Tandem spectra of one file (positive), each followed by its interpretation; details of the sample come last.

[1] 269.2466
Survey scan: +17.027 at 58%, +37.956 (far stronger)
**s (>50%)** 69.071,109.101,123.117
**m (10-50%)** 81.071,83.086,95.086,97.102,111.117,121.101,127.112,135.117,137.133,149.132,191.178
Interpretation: C17H33O2+; most likely C17H32O2 as [M+H]+. No structure assigned. Eluted at 15.6 min. Collision energy 30.
Ranked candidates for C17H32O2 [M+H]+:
  CC(O)CC1C(C)(O)CCC2C(C)(C)CCCC21C: 0.16
  not listed: 0.84
Assigned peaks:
  69.071 C5H9+
  81.071 C6H9+ (C11H24O2 lost)
  83.086 C6H11+ (C11H22O2 lost)
  95.086 C7H11+ (C10H22O2 lost)
  97.102 C7H13+ (C10H20O2 lost)
  109.101 C8H13+ (C9H20O2 lost)
  111.117 C8H15+ (C9H18O2 lost)
  121.101 C9H13+ (C8H20O2 lost)
  123.117 C9H15+ (C8H18O2 lost)
  127.112 C8H15O+ (C9H18O lost)
  135.117 C10H15+ (C7H18O2 lost)
  137.133 C10H17+ (C7H16O2 lost)

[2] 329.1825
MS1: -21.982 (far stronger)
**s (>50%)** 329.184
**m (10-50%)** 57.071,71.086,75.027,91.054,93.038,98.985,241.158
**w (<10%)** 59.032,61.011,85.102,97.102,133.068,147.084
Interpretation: C17H26N2NaO3+; most likely C17H26N2O3 as [M+Na]+. No structure assigned. This scan alone may not settle the call. Eluted at 15.6 min. Collision energy 30.
Assigned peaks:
  57.071 C4H9+
  71.086 C5H11+
  85.102 C6H13+
  91.054 C7H7+
  97.102 C7H13+
  241.158 C15H22NaO+ (C2H4N2O2 lost)
  329.184 C17H26N2NaO3+ precursor

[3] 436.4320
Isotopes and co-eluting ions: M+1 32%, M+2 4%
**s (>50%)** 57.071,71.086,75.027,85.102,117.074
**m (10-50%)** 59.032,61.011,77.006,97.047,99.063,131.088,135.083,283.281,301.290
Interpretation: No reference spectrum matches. No formula scored well. Fragments with one fitting formula: 85.102 C6H13+, 71.086 C5H11+. Eluted at 15.6 min. Collision energy 30.

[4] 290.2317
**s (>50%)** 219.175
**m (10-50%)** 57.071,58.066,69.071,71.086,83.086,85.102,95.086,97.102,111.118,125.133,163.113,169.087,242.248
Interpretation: C15H32NO4+; most likely C15H28O4 as [M+NH4]+. No structure assigned. Eluted at 15.6 min. Collision energy 30.
Assigned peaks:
  57.071 C4H9+
  69.071 C5H9+
  71.086 C5H11+
  83.086 C6H11+
  85.102 C6H13+
  95.086 C7H11+ (C8H21NO4 lost)
  97.102 C7H13+ (C8H19NO4 lost)
  111.118 C8H15+ (C7H17NO4 lost)
  125.133 C9H17+ (C6H15NO4 lost)
  219.175 C15H23O+ (H9NO3 lost)

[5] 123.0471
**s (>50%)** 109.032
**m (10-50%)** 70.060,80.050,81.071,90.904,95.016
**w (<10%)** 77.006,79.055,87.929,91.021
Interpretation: Best ion formula, uncertain: C4H11O2S+. This spectrum alone may not be enough to confirm it. Eluted at 15.7 min. Collision energy 30.
Ranked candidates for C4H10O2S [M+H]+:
  1-ethylsulfonylethane, CCS(=O)(=O)CC: 0.12
  not listed: 0.88
Assigned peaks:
  77.006 C2H5OS+ (C2H6O lost)
  91.021 C3H7OS+ (CH4O lost)
  95.016 C2H7O2S+ (C2H4 lost)
  109.032 C3H9O2S+ (CH2 lost)

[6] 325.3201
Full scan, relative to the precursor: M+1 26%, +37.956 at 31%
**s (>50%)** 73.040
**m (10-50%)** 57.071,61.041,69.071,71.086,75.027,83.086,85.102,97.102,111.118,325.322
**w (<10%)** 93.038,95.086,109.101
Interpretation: Best ion formula, uncertain: C20H41N2O+. Another ion of the same compound would help confirm this. Eluted at 15.7 min. Collision energy 30.
Assigned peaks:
  57.071 C4H9+
  69.071 C5H9+
  71.086 C5H11+
  73.040 C2H5N2O+
  83.086 C6H11+
  85.102 C6H13+
  95.086 C7H11+
  97.102 C7H13+
  109.101 C8H13+
  111.118 C8H15+
  325.322 C20H41N2O+ precursor

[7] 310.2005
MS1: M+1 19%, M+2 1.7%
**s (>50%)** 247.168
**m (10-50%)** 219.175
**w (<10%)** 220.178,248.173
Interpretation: Best ion formula, uncertain: C17H28NO4+. Another ion of the same compound would help confirm this. Eluted at 15.6 min. Collision energy 30.

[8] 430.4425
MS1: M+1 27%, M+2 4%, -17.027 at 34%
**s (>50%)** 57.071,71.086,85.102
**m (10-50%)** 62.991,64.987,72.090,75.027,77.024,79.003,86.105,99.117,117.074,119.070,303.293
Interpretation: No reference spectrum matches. No formula scored well. Fragments with one fitting formula: 119.070 C5H11O3+, 99.117 C7H15+, 85.102 C6H13+, 77.024 C2H5O3+, 71.086 C5H11+. Eluted at 15.7 min. Collision energy 30.

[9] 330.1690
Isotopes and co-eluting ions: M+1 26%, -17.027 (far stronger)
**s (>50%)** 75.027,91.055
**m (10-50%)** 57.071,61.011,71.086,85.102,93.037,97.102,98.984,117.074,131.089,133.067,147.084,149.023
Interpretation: Tentatively Benzyl butyl phthalate, CCCCOC(=O)c1ccccc1C(=O)OCc1ccccc1 or a related isomer (C19H20O4, [M+NH4]+). Much of the strong signal is not assigned to this ion. Eluted at 15.6 min. Collision energy 30.

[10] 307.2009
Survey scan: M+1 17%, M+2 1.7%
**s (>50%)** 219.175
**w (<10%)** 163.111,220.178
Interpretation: C17H27N2O3+; most likely C17H26N2O3 as [M+H]+. No structure assigned. Another ion of the same compound would help confirm this. Eluted at 15.6 min. Collision energy 30.
Assigned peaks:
  219.175 C15H23O+ (C2H4N2O2 lost)

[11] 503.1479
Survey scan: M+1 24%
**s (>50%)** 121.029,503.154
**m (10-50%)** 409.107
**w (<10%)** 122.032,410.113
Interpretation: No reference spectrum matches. No formula scored well. Eluted at 15.6 min. Collision energy 30.

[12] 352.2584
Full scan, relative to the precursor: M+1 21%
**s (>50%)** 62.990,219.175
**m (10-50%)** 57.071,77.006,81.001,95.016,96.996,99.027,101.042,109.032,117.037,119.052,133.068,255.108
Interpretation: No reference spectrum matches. No formula scored well. Fragments with one fitting formula: 57.071 C4H9+. Eluted at 15.6 min. Collision energy 30.

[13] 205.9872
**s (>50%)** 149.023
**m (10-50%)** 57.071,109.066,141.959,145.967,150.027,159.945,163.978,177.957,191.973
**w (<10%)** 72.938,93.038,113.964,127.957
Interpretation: Reads as inorganic or metal-containing ion. This scan alone may not settle the call. Eluted at 15.6 min. Collision energy 30.

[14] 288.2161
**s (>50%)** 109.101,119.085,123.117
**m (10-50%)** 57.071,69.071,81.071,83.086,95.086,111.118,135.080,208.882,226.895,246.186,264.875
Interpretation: C15H30NO4+; most likely C15H26O4 as [M+NH4]+. No structure assigned. Eluted at 15.7 min. Collision energy 30.
Assigned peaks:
  57.071 C4H9+
  69.071 C5H9+
  81.071 C6H9+
  83.086 C6H11+
  95.086 C7H11+ (C8H19NO4 lost)
  109.101 C8H13+ (C7H17NO4 lost)
  111.118 C8H15+ (C7H15NO4 lost)
  119.085 C9H11+ (C6H19NO4 lost)
  123.117 C9H15+ (C6H15NO4 lost)
  135.080 C9H11O+ (C6H19NO3 lost)

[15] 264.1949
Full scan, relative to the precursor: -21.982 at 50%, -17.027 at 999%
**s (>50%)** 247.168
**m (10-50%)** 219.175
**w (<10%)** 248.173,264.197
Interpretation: Best ion formula, uncertain: C16H26NO2+. Eluted at 15.6 min. Collision energy 30.

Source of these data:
Sample origin: Homo sapiens
Acquired on: Agilent 6545 QTOF
Run details: genotype: KDM2B knockdown (shKDM2B); extract: 80% methanol; strain: MDA-MB-231; material: breast cancer cells; chromatography: Reversed phase; Agilent InfityLab Poroshell 120 SB-C18 (100 x 2.1mm, 2.7um)
Data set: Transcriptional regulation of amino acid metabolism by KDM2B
